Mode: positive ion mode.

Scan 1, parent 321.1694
93.0703:16[C7H9+] 107.0859:16[C8H11+] 109.0652:16[C7H9O+] 121.0650:27[C8H9O+] 257.1541:16[C17H21O2+ loss of CH2O2 + H2O] 261.1490:17[C16H21O3+ loss of C2H4O2] 275.1645:16[C17H23O3+ loss of CH2O2] 285.1490:19[C18H21O3+ loss of 2 H2O] 303.1595:31[C18H23O4+ loss of H2O] 321.1689:100[C18H25O5+ precursor]
Result: C18H25O5+; most likely C18H24O5 as [M+H]+. No structure assigned. Retention time: 6.8 min.

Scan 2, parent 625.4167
86.0970:10[C5H12N+] 100.1125:100[C6H14N+] 146.1176:7[C7H16NO2+] 170.1175:6[C9H16NO2+] 196.0969:10[C10H14NO3+] 210.1125:97[C11H16NO3+] 267.1705:8[C14H23N2O3+] 359.2539:6[C18H35N2O5+] 607.4069:6[C32H55N4O7+ loss of H2O] 625.4210:22[C32H57N4O8+ precursor]
Result: C32H57N4O8+; most likely C32H56N4O8 as [M+H]+. No structure assigned. Retention time: 6.5 min.

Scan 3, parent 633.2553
84.0812:5[C5H10N+] 86.0970:18[C5H12N+] 104.1071:7[C5H14NO+] 107.0857:5[C8H11+] 120.0810:9[C8H10N+] 390.1808:10[C23H24N3O3+] 450.2024:33[C25H28N3O5+] 494.1920:51[C26H28N3O7+] 615.2416:16 633.2527:100[C33H37N4O9+ precursor]
Result: Ion formula probably C33H37N4O9+. Retention time: 6.3 min.

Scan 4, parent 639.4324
88.0762:4[C4H10NO+] 100.1124:100[C6H14N+] 146.1175:8[C7H16NO2+] 170.1174:6[C9H16NO2+] 210.1123:97[C11H16NO3+] 267.1701:7[C14H23N2O3+] 285.1807:6[C14H25N2O4+] 373.2693:6[C19H37N2O5+] 621.4219:5[C33H57N4O7+ loss of H2O] 639.4326:20[C33H59N4O8+ precursor]
Result: C33H59N4O8+; most likely C33H58N4O8 as [M+H]+. No structure assigned. Likely class: Peptidomimetics. Retention time: 6.8 min.
Ranked candidates for C33H58N4O8 [M+H]+: 9% Sporidesmolide-I, CC(C)CC1N=C(O)C(C(C)C)N=C(O)C(C(C)C)OC(=O)C(CC(C)C)N(C)C(=O)C(C(C)C)N=C(O)C(C(C)C)OC1=O; 7% CC(C)CC1NC(=O)C(C(C)C)NC(=O)CC(C)COC(=O)C(CC(C)C)N(C)C(=O)C(C(C)C)NC(=O)C(C(C)C)OC1=O; 84% not listed

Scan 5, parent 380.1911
87.0446:100[C4H7O2+] 105.0550:22[C4H9O3+] 155.0702:72[C8H11O3+] 173.0808:41[C8H13O4+] 191.0913:29[C8H15O5+] 241.1064:6 259.1174:26[C12H19O6+] 277.1281:11[C12H21O7+] 345.1697:2
Result: [M+NH4]+ of C16H26O9, probably CC(O)CC(=O)OC(C)CC(=O)OC(C)CC(=O)OC(C)CC(=O)O. Retention time: 6.1 min.
Ranked candidates for C16H26O9 [M+NH4]+: 71% CC(O)CC(=O)OC(C)CC(=O)OC(C)CC(=O)OC(C)CC(=O)O; 29% not listed

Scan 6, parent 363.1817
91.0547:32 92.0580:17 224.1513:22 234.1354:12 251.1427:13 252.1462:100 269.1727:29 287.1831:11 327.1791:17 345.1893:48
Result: Fragments with one fitting formula: 91.0547 C7H7+. Often a marker: 91.0547 (benzyl or tropylium); isomers are possible. Retention time: 6.5 min.

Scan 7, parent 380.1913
87.0446:100[C4H7O2+] 105.0550:22[C4H9O3+] 155.0702:77[C8H11O3+] 173.0808:46[C8H13O4+] 191.0913:28[C8H15O5+] 241.1067:6 259.1174:30[C12H19O6+] 277.1280:12[C12H21O7+] 345.1684:3
Result: [M+NH4]+ of C16H26O9, probably CC(O)CC(=O)OC(C)CC(=O)OC(C)CC(=O)OC(C)CC(=O)O. Retention time: 6.1 min.
Ranked candidates for C16H26O9 [M+NH4]+: 71% CC(O)CC(=O)OC(C)CC(=O)OC(C)CC(=O)OC(C)CC(=O)O; 29% not listed

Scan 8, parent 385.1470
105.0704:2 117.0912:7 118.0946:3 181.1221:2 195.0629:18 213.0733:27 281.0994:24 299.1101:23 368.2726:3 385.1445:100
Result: Fragments with one fitting formula: 117.0912 C6H13O2+, 105.0704 C8H9+. Tentative formulas, best first: C16H26NaO9+ 0.34; C22H25O4S+ 0.10. Retention time: 6.2 min.

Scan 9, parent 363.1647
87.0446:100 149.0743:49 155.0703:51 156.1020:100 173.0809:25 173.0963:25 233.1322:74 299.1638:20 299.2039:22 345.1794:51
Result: C16H27O9+; most likely C16H26O9 as [M+H]+. No structure assigned. Retention time: 6.2 min.

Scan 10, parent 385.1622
173.0573:27[C9H10NaO2+] 274.1174:19[C14H19NaO4+•] 282.2425:3 301.1044:2 302.1123:73[C15H19NaO5+•] 339.2062:2 385.1619:100[C20H26NaO6+ precursor]
Result: Ion formula probably C20H26NaO6+. Retention time: 6.9 min.

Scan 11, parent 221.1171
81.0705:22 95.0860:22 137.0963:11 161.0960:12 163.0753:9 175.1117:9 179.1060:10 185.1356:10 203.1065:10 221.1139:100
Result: Mass differences fit H2O to 203.1065, C2H2O to 179.1060, CH2O2 to 175.1117, C2H4O2 to 161.0960. Fragments with one fitting formula: 137.0963 C9H13O+, 95.0860 C7H11+. Retention time: 6.1 min.

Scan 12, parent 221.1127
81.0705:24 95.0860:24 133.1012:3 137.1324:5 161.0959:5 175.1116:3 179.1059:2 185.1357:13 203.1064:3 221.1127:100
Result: Mass differences fit HCl to 185.1357. Fragments with one fitting formula: 95.0860 C7H11+, 81.0705 C6H9+. Retention time: 6.3 min.

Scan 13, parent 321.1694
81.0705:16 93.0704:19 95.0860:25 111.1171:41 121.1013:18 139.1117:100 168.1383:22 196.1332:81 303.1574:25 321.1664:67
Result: Fragments with one fitting formula: 168.1383 C10H18NO+, 139.1117 C9H15O+, 111.1171 C8H15+, 95.0860 C7H11+, 93.0704 C7H9+. Retention time: 6.2 min.

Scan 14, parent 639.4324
88.0763:4 100.1125:99[C6H14N+] 146.1176:7[C7H16NO2+] 170.1175:5[C9H16NO2+] 210.1125:100[C11H16NO3+] 267.1703:8[C14H23N2O3+] 285.1808:5[C14H25N2O4+] 373.2697:5[C19H37N2O5+] 621.4230:5[C33H57N4O7+ loss of H2O] 639.4348:22[C33H59N4O8+ precursor]
Result: C33H59N4O8+; most likely C33H58N4O8 as [M+H]+. No structure assigned. Likely class: Peptidomimetics. Retention time: 7.1 min.
Ranked candidates for C33H58N4O8 [M+H]+: 9% Sporidesmolide-I, CC(C)CC1N=C(O)C(C(C)C)N=C(O)C(C(C)C)OC(=O)C(CC(C)C)N(C)C(=O)C(C(C)C)N=C(O)C(C(C)C)OC1=O; 7% CC(C)CC1NC(=O)C(C(C)C)NC(=O)CC(C)COC(=O)C(CC(C)C)N(C)C(=O)C(C(C)C)NC(=O)C(C(C)C)OC1=O; 84% not listed

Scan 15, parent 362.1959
91.0547:53[C7H7+] 129.0700:20[C10H9+] 131.0856:29 223.1482:17[C17H19+] 251.1431:18[C18H19O+] 268.1694:25[C18H22NO+ loss of C2H6O4] 280.1909:18[C16H26NO3+ loss of C4H2O2] 298.2011:100 344.1873:34 362.1972:85[C20H28NO5+ precursor]
Result: Ion formula probably C20H28NO5+. Retention time: 6.1 min.

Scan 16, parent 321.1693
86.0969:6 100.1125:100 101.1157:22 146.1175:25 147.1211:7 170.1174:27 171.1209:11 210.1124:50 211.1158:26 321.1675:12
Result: The ion is C18H25O5+. A better scan would help confirm this. Some main peaks are unassigned, so the spectrum may be mixed. Retention time: 6.9 min.

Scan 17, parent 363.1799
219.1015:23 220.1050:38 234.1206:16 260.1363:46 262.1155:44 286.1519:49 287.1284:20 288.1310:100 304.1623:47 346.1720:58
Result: C20H27O6+; most likely C20H26O6 as [M+H]+. No structure assigned. Some main peaks are unassigned, so the spectrum may be mixed. Retention time: 6.9 min.

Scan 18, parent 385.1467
127.0367:2[C4H8NaO3+] 195.0628:24[C8H12NaO4+] 213.0733:35[C8H14NaO5+] 281.0994:30[C12H18NaO6+] 299.1100:27[C12H20NaO7+ loss of C4H6O2] 321.1867:1 385.1464:100[C16H26NaO9+ precursor]
Result: [M+Na]+ of C16H26O9, probably CC(O)CC(=O)OC(C)CC(=O)OC(C)CC(=O)OC(C)CC(=O)O. Likely class: Carboxylic acids and derivatives. Retention time: 6.1 min.
Ranked candidates for C16H26O9 [M+Na]+: 78% CC(O)CC(=O)OC(C)CC(=O)OC(C)CC(=O)OC(C)CC(=O)O; 22% not listed

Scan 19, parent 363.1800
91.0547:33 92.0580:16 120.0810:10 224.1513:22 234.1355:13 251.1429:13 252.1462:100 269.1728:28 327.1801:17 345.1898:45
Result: Fragments with one fitting formula: 120.0810 C8H10N+, 91.0547 C7H7+. Often a marker: 91.0547 (benzyl or tropylium); isomers are possible. Retention time: 6.5 min.

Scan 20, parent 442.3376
81.0705:6[C6H9+] 107.0860:5[C8H11+] 115.0756:8[C6H11O2+] 117.0913:100[C6H13O2+] 119.0858:5[C9H11+] 175.1330:40[C9H19O3+] 233.1745:14[C12H25O4+] 251.1851:7[C12H27O5+] 410.2271:10 425.3105:13[C21H45O8+ loss of NH3]
Result: [M+NH4]+ of C21H44O8, probably PPG (7), CC(O)COC(C)COC(C)COC(C)COC(C)COC(C)COC(C)CO. Likely class: Organooxygen compounds. Retention time: 6.9 min.
Ranked candidates for C21H44O8 [M+NH4]+: 71% PPG (7), CC(O)COC(C)COC(C)COC(C)COC(C)COC(C)COC(C)CO; 4% CC(O)COCC(C)OCC(C)OCC(C)OCC(C)OCC(C)OCC(C)O; 25% not listed

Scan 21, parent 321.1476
79.0548:3 81.0704:4 93.0704:6[C7H9+] 95.0860:9[C7H11+] 111.1171:17[C8H15+] 121.1013:6 126.0220:3 139.1117:100[C9H15O+] 168.1382:16[C10H18NO+] 196.1332:61[C11H18NO2+]
Result: Ion formula probably C13H25N2O5S+. Likely class: Carboxylic acids and derivatives. Retention time: 6.0 min.
Ranked candidates for C13H24N2O5S [M+H]+: 14% CCCCCCC=CC(=O)NCC(=O)NCCS(=O)(=O)O (in silico); 86% not listed

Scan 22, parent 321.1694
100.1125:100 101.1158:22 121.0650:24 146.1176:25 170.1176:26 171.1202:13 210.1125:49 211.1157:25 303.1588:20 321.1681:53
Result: The ion is C18H25O5+. A better scan would help confirm this. Some main peaks are unassigned, so the spectrum may be mixed. Retention time: 7.0 min.

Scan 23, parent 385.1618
173.0573:25[C9H10NaO2+] 274.1174:18[C14H19NaO4+•] 282.2426:2 301.1045:2 302.1123:72[C15H19NaO5+•] 385.1620:100[C20H26NaO6+ precursor]
Result: Ion formula probably C20H26NaO6+. Retention time: 7.0 min.

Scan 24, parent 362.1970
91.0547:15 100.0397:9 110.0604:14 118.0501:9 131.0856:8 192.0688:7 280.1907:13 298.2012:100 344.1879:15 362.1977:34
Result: Ion formula probably C20H28NO5+. Retention time: 6.1 min.

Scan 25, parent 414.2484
83.0497:3 125.0598:14[C7H9O2+] 149.0597:2 163.1116:22[C11H15O+] 181.1222:100[C11H17O2+] 329.1742:3 347.1852:2 361.2004:3 379.1726:2
Result: C21H36NO7+; most likely C21H32O7 as [M+NH4]+. No structure assigned. Retention time: 6.7 min.

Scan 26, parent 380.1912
87.0446:100[C4H7O2+] 105.0550:20[C4H9O3+] 149.0597:9[C9H9O2+] 155.0702:74[C8H11O3+] 173.0810:44[C8H13O4+] 191.0916:30[C8H15O5+] 259.1172:29[C12H19O6+] 277.1282:11[C12H21O7+] 327.1588:19 345.1699:44
Result: [M+NH4]+ of C16H26O9; best candidate, uncertain: CC(O)CC(=O)OC(C)CC(=O)OC(C)CC(=O)OC(C)CC(=O)O. Retention time: 6.3 min.
Ranked candidates for C16H26O9 [M+NH4]+: 69% CC(O)CC(=O)OC(C)CC(=O)OC(C)CC(=O)OC(C)CC(=O)O; 31% not listed

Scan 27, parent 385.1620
81.0705:2 95.0860:2 105.0702:2 107.0859:2 119.0858:2 173.0573:20[C9H10NaO2+] 274.1174:14[C14H19NaO4+•] 282.2427:6 302.1123:57[C15H19NaO5+•] 385.1620:100[C20H26NaO6+ precursor]
Result: Ion formula probably C20H26NaO6+. Retention time: 7.1 min.

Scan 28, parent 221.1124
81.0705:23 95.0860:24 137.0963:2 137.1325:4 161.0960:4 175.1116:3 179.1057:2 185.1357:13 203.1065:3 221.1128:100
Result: Mass differences fit HCl to 185.1357. Fragments with one fitting formula: 95.0860 C7H11+, 81.0705 C6H9+. Tentative formulas, best first: C11H22ClS+ 0.17. Retention time: 6.2 min.

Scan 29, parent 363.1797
87.0446:58[C4H7O2+] 155.0705:30[C8H11O3+] 156.1019:29 173.0964:30[C12H13O+] 287.1277:30[C17H19O4+ loss of C3H8O2] 299.1645:35[C19H23O3+ loss of CH2O2 + H2O] 303.1587:27[C18H23O4+ loss of C2H4O2] 327.1589:34[C20H23O4+ loss of 2 H2O] 345.1686:80 363.1792:100[C20H27O6+ precursor]
Result: C20H27O6+; most likely C20H26O6 as [M+H]+. No structure assigned. Retention time: 6.3 min.

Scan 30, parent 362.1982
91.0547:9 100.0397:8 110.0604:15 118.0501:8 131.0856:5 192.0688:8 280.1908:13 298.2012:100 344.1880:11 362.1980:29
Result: Ion formula probably C20H28NO5+. Retention time: 6.1 min.

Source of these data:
Source given for the study: environmental samples
MS platform: Q Exactive
Material: seawater dissolved organic matter
Extract: PPL solid-phase extraction
Study: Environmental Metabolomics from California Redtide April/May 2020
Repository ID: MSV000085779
